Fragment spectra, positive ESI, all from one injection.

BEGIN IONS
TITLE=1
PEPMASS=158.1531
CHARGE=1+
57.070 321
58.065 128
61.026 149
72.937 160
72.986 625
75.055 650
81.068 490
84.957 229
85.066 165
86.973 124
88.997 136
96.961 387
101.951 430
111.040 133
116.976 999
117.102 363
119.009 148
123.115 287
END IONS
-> Best ion formula, uncertain: C9H20NO+. Some main peaks are unassigned, so the spectrum may be mixed. It comes off at 6.1 min.

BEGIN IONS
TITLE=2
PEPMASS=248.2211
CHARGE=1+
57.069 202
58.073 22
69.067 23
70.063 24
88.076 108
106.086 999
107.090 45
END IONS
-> Likely formula C13H29NO3 ([M+H]+, ion C13H30NO3+). Estimated probability 0.82. It comes off at 6.4 min.
Peaks:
57.069 = C4H9+
88.076 = C4H10NO+
106.086 = C4H12NO2+

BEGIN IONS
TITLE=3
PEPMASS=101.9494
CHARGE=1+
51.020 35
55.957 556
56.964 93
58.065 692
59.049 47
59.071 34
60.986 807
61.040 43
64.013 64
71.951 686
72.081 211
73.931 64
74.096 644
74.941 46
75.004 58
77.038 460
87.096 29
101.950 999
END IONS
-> No formula scored well. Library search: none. It comes off at 6.4 min.

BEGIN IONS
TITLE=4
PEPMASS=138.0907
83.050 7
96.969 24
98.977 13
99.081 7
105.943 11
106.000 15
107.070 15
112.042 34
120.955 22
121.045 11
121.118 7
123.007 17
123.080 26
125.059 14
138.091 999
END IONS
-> Best ion formula, uncertain: C8H12NO+. It comes off at 6.8 min.

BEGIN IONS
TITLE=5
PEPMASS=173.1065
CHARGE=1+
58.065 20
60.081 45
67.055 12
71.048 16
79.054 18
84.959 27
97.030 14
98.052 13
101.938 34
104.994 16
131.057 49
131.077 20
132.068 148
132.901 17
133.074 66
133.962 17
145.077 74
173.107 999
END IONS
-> Composition C11H13N2+; not identified further. It comes off at 6.9 min.

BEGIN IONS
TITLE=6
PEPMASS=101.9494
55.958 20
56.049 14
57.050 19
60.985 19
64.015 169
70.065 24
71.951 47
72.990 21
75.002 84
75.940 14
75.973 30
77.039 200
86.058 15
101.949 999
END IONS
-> No formula scored well. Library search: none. It comes off at 7.1 min.

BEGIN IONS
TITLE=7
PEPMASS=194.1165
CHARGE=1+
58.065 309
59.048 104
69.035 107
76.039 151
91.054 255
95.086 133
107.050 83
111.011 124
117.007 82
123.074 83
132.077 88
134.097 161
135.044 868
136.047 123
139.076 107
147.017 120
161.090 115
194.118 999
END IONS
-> Likely formula C11H15NO2 ([M+H]+, ion C11H16NO2+). Estimated probability 0.82. It comes off at 7.2 min.
Peaks:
58.065 = C3H8N+
59.048 = C3H7O+
69.035 = C4H5O+
76.039 = C2H6NO2+
91.054 = C7H7+
95.086 = C7H11+ (C4H5NO2 lost)
107.050 = C7H7O+ (C4H9NO lost)
134.097 = C9H12N+ (C2H4O2 lost)
135.044 = C8H7O2+ (C3H9N lost)
139.076 = C8H11O2+ (C3H5N lost)
194.118 = precursor

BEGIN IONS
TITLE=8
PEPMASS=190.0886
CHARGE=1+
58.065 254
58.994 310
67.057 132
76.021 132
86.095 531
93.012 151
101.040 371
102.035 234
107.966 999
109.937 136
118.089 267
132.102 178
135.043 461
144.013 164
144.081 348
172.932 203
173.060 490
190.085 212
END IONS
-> Fragments with one fitting formula: 86.095 C5H12N+, 58.065 C3H8N+. Often a marker: 86.095 (leucine or isoleucine immonium); isomers are possible. No formula scored well. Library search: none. It comes off at 7.3 min.

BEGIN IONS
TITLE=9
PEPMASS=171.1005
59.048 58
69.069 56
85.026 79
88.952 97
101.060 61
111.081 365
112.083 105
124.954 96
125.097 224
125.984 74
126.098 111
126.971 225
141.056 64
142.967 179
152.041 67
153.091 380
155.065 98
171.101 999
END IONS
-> Likely formula C9H14O3 ([M+H]+, ion C9H15O3+). It comes off at 7.3 min.

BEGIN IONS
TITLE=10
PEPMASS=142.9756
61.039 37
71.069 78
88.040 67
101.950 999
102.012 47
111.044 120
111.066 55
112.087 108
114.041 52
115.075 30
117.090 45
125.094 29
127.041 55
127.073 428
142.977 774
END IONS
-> Reads as inorganic or metal-containing ion. A better scan would help confirm this. Estimated probability 0.69. It comes off at 7.6 min.

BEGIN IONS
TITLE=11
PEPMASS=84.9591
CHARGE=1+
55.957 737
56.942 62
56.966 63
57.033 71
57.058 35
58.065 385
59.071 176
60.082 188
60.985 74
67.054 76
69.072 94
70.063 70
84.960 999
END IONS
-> Reads as inorganic or metal-containing ion. Estimated probability 0.80. It comes off at 7.6 min.

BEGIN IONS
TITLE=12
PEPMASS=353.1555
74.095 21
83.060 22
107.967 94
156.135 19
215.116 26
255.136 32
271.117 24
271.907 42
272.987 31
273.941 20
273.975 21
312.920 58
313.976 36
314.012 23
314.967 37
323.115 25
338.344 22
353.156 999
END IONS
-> Fragments with one fitting formula: 83.060 C4H7N2+, 74.095 C4H12N+. No formula scored well. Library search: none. It comes off at 7.7 min.

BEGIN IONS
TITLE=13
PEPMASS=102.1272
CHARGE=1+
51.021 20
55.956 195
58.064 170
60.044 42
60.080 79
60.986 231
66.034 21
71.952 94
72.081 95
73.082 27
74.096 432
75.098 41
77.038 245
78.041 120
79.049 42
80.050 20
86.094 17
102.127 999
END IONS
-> Likely formula C6H15N ([M+H]+, ion C6H16N+). It comes off at 7.7 min.

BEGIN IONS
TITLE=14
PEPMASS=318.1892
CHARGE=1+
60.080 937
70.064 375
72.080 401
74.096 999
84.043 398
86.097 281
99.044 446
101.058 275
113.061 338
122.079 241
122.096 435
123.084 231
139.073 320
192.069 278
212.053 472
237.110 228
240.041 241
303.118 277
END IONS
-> Best ion formula, uncertain: C15H28NO6+. This spectrum alone may not be enough to confirm it. It comes off at 7.8 min.

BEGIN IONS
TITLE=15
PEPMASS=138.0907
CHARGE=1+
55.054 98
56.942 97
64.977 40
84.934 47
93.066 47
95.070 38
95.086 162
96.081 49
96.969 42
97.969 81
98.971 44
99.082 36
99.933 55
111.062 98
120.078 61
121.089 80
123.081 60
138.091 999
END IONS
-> Likely formula C8H11NO ([M+H]+, ion C8H12NO+). It comes off at 7.9 min.

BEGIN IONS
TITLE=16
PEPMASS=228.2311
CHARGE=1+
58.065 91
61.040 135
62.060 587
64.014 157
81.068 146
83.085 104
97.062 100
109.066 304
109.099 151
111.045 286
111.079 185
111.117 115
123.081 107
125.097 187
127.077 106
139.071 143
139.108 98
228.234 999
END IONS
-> Best ion formula, uncertain: C14H30NO+. It comes off at 8.0 min.

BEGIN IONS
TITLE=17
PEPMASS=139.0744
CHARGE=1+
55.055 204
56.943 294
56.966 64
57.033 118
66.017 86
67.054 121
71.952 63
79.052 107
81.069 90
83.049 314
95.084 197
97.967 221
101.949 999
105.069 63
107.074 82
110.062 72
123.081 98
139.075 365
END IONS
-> Best ion formula, uncertain: C8H11O2+. Some main peaks are unassigned, so the spectrum may be mixed. It comes off at 8.6 min.

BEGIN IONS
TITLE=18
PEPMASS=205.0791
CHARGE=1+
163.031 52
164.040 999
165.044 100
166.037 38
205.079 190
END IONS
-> Likely formula C11H12N2S ([M+H]+, ion C11H13N2S+). Estimated probability 0.77. It comes off at 8.6 min.
Candidates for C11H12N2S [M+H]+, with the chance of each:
1-methyl-2-prop-2-enylsulfanylbenzimidazole, C=CCSc1nc2ccccc2n1C 0.21
not listed 0.79

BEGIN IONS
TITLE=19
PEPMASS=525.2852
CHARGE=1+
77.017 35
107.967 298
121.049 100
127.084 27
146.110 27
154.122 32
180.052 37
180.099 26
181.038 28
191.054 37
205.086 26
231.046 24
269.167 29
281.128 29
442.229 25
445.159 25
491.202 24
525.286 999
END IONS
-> Best ion formula, uncertain: C22H46NaO12+. Another ion of the same compound would help confirm this. It comes off at 8.8 min.

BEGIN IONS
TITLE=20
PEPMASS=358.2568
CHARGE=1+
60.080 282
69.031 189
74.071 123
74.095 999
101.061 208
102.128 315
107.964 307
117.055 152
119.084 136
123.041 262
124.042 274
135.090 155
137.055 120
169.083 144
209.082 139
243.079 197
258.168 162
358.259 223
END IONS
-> Best ion formula, uncertain: C19H36NO5+. Estimated probability 0.53. It comes off at 8.8 min.
Peaks:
60.080 = C3H10N+
74.095 = C4H12N+
101.061 = C5H9O2+
102.128 = C6H16N+
117.055 = C5H9O3+
119.084 = C9H11+
258.168 = C13H24NO4+
358.259 = precursor

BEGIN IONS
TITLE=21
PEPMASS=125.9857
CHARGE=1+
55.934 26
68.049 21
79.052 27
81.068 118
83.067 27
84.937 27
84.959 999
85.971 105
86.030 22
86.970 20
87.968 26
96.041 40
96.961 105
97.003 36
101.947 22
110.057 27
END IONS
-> Reads as inorganic or metal-containing ion. Estimated probability 0.80. It comes off at 9.1 min.

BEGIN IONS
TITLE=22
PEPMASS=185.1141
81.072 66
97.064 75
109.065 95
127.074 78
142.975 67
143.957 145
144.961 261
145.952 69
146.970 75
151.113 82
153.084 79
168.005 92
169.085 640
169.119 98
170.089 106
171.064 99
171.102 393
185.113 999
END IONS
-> Best ion formula, uncertain: C8H18NaO3+. Another ion of the same compound would help confirm this. It comes off at 9.2 min.

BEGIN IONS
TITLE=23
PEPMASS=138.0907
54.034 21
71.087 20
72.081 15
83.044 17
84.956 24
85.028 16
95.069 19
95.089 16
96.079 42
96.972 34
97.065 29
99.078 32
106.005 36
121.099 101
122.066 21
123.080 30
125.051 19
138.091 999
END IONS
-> Likely formula C8H11NO ([M+H]+, ion C8H12NO+). It comes off at 9.2 min.

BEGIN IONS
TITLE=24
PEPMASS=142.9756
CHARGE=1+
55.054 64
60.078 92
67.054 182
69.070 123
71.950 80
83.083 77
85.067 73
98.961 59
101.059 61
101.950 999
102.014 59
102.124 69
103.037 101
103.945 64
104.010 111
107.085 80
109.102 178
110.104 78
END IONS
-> No formula scored well. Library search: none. It comes off at 9.4 min.

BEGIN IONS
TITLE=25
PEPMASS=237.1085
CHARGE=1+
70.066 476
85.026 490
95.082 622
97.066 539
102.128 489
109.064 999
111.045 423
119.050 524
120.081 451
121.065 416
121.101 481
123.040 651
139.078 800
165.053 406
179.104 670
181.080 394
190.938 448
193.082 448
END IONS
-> Fragments with one fitting formula: 70.066 C4H8N+. Often a marker: 70.066 (proline immonium); isomers are possible. No formula scored well. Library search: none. It comes off at 9.4 min.

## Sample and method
Source given for the study: Homo sapiens
MS platform: 6545 Q-TOF LC/MS
Preparation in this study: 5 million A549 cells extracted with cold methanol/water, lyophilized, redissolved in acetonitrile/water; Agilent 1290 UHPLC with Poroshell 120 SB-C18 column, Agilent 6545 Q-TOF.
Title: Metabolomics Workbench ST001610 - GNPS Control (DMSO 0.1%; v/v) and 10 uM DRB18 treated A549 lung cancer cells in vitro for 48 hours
